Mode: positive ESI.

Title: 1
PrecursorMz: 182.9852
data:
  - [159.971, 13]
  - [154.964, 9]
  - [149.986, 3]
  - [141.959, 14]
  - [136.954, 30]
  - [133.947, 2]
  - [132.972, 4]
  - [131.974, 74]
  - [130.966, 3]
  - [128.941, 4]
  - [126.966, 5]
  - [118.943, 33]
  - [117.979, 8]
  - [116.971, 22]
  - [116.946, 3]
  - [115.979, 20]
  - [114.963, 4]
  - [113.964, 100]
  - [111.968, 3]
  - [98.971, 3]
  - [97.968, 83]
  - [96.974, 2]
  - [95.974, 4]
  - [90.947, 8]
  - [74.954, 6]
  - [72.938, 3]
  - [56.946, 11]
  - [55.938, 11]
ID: Likely inorganic or metal-containing ion. Retention time: 13.5 min.

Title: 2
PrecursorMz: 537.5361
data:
  - [537.533, 4, "C34H69N2O2+ (precursor)"]
  - [535.323, 3]
  - [300.309, 5]
  - [299.306, 21, "C18H39N2O+"]
  - [284.286, 3]
  - [283.282, 22]
  - [282.279, 100, "C18H36NO+"]
  - [281.295, 16, "C18H37N2+"]
ID: Tentatively N-[2-(hexadecanoylamino)ethyl]hexadecanamide, CCCCCCCCCCCCCCCC(=O)NCCNC(=O)CCCCCCCCCCCCCCC or a related isomer (C34H68N2O2, [M+H]+). Likely class: Fatty Acyls. Retention time: 12.0 min.
Structure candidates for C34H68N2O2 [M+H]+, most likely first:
- N-[2-(hexadecanoylamino)ethyl]hexadecanamide, CCCCCCCCCCCCCCCC(=O)NCCNC(=O)CCCCCCCCCCCCCCC (0.68)
- other (0.32)

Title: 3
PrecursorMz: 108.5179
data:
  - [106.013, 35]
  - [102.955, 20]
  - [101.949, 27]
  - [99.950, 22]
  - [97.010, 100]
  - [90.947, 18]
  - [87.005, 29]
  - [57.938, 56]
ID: Likely inorganic or metal-containing ion. This scan alone may not settle the call. Retention time: 13.2 min.

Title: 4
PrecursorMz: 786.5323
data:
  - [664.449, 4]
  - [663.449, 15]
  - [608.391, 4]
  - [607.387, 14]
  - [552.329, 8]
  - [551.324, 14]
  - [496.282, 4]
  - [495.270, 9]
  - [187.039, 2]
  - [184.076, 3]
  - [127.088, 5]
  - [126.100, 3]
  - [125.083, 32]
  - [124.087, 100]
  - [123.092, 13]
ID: By mass alone: 124.087 C6H10N3+, 123.092 C7H11N2+. No formula scored well. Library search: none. Retention time: 11.9 min.

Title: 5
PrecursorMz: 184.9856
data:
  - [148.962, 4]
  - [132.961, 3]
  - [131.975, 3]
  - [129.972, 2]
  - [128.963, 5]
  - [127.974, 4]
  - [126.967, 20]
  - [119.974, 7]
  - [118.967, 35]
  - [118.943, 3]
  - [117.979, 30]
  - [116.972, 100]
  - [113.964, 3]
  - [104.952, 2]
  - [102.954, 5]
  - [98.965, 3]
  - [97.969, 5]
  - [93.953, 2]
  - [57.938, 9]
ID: Likely inorganic or metal-containing ion. Retention time: 13.2 min.

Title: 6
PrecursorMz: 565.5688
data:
  - [565.565, 15, "C36H73N2O2+ (precursor)"]
  - [563.376, 4]
  - [562.328, 2]
  - [328.342, 4]
  - [327.339, 31, "C20H43N2O+"]
  - [312.322, 2]
  - [311.313, 20]
  - [310.311, 100, "C20H40NO+"]
  - [309.325, 14]
  - [300.307, 4]
  - [299.304, 28]
  - [283.284, 18]
  - [282.280, 93, "C18H36NO+"]
  - [281.296, 11, "C18H37N2+"]
ID: Ion formula probably C36H73N2O2+. This scan alone may not settle the call. Retention time: 13.1 min.
Structure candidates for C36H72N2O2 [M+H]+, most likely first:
- N-[2-(hexadecanoylamino)ethyl]octadecanamide, CCCCCCCCCCCCCCCCCC(=O)NCCNC(=O)CCCCCCCCCCCCCCC (0.16)
- N-[4-(hexadecanoylamino)butyl]hexadecanamide, CCCCCCCCCCCCCCCC(=O)NCCCCNC(=O)CCCCCCCCCCCCCCC (0.10)
- other (0.74)

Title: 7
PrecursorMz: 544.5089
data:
  - [544.507, 48, "C36H66NO2+ (precursor)"]
  - [139.094, 5]
  - [138.091, 29, "C8H12NO+"]
  - [123.071, 2]
  - [122.070, 7]
  - [121.065, 100, "C8H9O+"]
ID: Tentatively N-[2-(4-hydroxyphenyl)ethyl]octacosanamide, CCCCCCCCCCCCCCCCCCCCCCCCCCCC(=O)NCCc1ccc(O)cc1 or a related isomer (C36H65NO2, [M+H]+). Likely class: Phenols. Retention time: 12.0 min.
Structure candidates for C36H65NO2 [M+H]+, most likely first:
- N-[2-(4-hydroxyphenyl)ethyl]octacosanamide, CCCCCCCCCCCCCCCCCCCCCCCCCCCC(=O)NCCc1ccc(O)cc1 (0.56)
- other (0.44)

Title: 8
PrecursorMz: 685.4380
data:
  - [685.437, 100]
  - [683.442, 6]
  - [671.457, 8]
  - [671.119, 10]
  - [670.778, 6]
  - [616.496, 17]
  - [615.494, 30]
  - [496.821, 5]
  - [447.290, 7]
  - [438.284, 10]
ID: Ion formula probably C42H63NaO4P+. This ion alone may not settle the call. Retention time: 12.0 min.

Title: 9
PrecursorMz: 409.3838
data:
  - [409.386, 63, "C30H49+ (precursor)"]
  - [243.211, 16, "C18H27+ (loss of C12H22)"]
  - [219.211, 25, "C16H27+ (loss of C14H22)"]
  - [217.193, 19]
  - [205.193, 28]
  - [203.179, 50, "C15H23+"]
  - [201.164, 14, "C15H21+"]
  - [191.179, 28]
  - [189.164, 23, "C14H21+"]
  - [177.165, 27]
  - [175.149, 17, "C13H19+"]
  - [163.147, 64]
  - [161.132, 39, "C12H17+"]
  - [150.138, 15]
  - [149.132, 100]
  - [147.117, 66, "C11H15+"]
  - [137.133, 23, "C10H17+"]
  - [135.117, 90, "C10H15+"]
  - [133.102, 29, "C10H13+"]
  - [123.117, 45, "C9H15+"]
  - [121.101, 63, "C9H13+"]
  - [119.087, 36]
  - [109.102, 79, "C8H13+"]
  - [107.087, 47]
  - [105.069, 18]
  - [95.086, 48, "C7H11+"]
  - [93.071, 18]
  - [81.072, 17]
ID: Ion formula C30H49+; adduct and structure open. Retention time: 11.6 min.

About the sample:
Source given for the study: food metagenome
MS platform: maXis
Food category: food_source_plant
Material: Rice_raw_brown
Method: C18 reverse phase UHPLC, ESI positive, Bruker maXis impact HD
Extract: ethanol-water (19:1)
Setting: solid material, frozen
Data set: GFOP - Food - Beverage - Data set 1
Keywords: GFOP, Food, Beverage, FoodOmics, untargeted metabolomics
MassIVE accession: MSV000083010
